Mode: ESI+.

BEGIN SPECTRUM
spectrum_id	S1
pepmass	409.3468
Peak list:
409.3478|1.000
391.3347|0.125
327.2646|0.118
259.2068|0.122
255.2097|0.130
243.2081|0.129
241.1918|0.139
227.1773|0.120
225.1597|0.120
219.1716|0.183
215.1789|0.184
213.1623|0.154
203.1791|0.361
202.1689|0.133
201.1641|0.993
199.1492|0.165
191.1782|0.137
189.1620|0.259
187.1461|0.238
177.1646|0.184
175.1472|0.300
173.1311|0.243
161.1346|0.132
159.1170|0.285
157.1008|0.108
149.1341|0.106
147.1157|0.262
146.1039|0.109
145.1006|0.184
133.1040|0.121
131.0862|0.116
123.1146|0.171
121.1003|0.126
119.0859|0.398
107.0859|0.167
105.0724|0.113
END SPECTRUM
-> Composition C29H45O+; not identified further. This scan alone may not settle the call. tR 7.5 min.
Peak formulas, by exact mass: 409.3478 C29H45O+ precursor; 391.3347 C29H43+ (H2O lost); 259.2068 C18H27O+ (C11H18 lost); 255.2097 C19H27+ (C10H18O lost); 215.1789 C16H23+ (C13H22O lost); 203.1791 C15H23+; 201.1641 C15H21+; 177.1646 C13H21+; 175.1472 C13H19+; 159.1170 C12H15+; 157.1008 C12H13+; 145.1006 C11H13+; 131.0862 C10H11+; 121.1003 C9H13+; 119.0859 C9H11+; 107.0859 C8H11+

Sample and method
Sample origin: Mus musculus
MS platform: impact
Material: caecum tissue
Health: healthy
Extract: methanol-water (1:1)
Method: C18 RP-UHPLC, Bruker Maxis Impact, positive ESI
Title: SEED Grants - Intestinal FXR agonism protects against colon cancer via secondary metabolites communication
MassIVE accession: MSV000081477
